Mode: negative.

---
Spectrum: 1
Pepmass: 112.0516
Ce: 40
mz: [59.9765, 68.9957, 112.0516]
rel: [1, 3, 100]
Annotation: Ion formula C4H6N3O-; adduct and structure open. A better scan would help confirm this. RT = 8.9 min

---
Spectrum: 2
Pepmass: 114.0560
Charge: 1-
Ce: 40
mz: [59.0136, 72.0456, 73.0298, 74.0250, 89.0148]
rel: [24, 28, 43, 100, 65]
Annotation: Ion C5H8NO2-, likely [M-H]- of C5H9NO2; structure open. RT = 9.0 min.
Peaks:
- 74.0250 C2H4NO2- (C3H4 lost)
- 73.0298 C3H5O2- (C2H3N lost)
- 72.0456 C3H6NO- (C2H2O lost)
- 59.0136 C2H3O2- (C3H5N lost)
Ranked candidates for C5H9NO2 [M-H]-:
- 0.06 N-Methyldiacetamide, CC(=O)N(C)C(C)=O
- 0.06 2-(prop-1-en-2-ylamino)acetic acid, C=C(C)NCC(=O)O
- 0.03 N-hydroxy-N-prop-1-en-2-ylacetamide, C=C(C)N(O)C(C)=O
- 0.03 N-(2-oxopropyl)acetamide, CC(=O)CNC(C)=O
- 0.82 other

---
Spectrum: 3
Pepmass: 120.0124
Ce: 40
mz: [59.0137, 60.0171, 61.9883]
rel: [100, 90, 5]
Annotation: Tentatively Cysteine, NC(CS)C(=O)O (C3H7NO2S, [M-H]-). The spectrum may be mixed. RT = 9.0 min.
Peaks:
- 59.0137 C2H3O2- (CH3NS lost)
Ranked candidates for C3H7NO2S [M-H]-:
- 0.52 Cysteine, NC(CS)C(=O)O
- 0.20 3-(sulfanylamino)propanoic acid, O=C(O)CCNS
- 0.09 3-nitropropane-1-thiol, O=[N+]([O-])CCCS
- 0.19 other

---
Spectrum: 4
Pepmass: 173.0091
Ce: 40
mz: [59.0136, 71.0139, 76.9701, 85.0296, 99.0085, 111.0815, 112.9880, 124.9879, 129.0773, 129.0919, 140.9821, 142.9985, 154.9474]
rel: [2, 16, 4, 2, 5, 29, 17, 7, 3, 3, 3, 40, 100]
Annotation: Ion formula C6H5O6-; adduct and structure open. Much of the strong signal is not assigned to this ion. The spectrum may be mixed. RT = 9.1 min

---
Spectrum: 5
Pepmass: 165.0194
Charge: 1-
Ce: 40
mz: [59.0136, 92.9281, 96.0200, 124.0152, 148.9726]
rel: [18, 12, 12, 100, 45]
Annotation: Ion formula probably C8H5O4-. RT = 9.1 min

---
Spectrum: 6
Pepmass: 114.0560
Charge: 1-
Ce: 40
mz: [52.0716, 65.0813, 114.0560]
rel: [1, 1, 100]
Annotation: Ion formula C5H8NO2-; adduct and structure open. A better scan would help confirm this. RT = 9.1 min

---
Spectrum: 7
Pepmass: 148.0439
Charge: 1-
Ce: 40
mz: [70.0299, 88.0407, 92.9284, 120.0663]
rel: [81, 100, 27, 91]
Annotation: [M-H]- of C5H11NO2S; a weak lead is Methionine, CSCCC(N)C(=O)O or something close to it. RT = 9.2 min.
Peaks:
- 88.0407 C3H6NO2- (C2H4S lost)
- 70.0299 C3H4NO- (C2H6OS lost)
Ranked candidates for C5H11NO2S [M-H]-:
- 0.30 Methionine, CSCCC(N)C(=O)O
- 0.70 other

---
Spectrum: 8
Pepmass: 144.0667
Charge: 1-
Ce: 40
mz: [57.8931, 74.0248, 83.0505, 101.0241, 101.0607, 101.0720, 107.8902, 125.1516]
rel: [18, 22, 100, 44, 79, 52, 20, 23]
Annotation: Ion C6H10NO3-, likely [M-H]- of C6H11NO3; structure open. RT = 9.3 min.
Peaks:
- 101.0607 C5H9O2- (HNCO lost)
- 101.0241 C4H5O3- (C2H5N lost)
- 83.0505 C5H7O- (CH3NO2 lost)
- 74.0248 C2H4NO2- (C4H6O lost)

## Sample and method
Source: Homo sapiens
Acquired on: Thermo Q Exactive Plus Orbitrap
Preparation in this study: CD163 magnetic bead isolation of myeloid cells, dried, reconstituted in 50% acetonitrile; HILIC XBridge Amide column, Q Exactive Plus, positive/negative polarity switching, m/z 70-850.
Material: tumor-infiltrating myeloid cells
Clinical group: glioblastoma
Sample metadata: treatment: Tumor; chromatography: HILIC; Water''s Xbridge amide (100 x 3mm, 3.5 um)
Project: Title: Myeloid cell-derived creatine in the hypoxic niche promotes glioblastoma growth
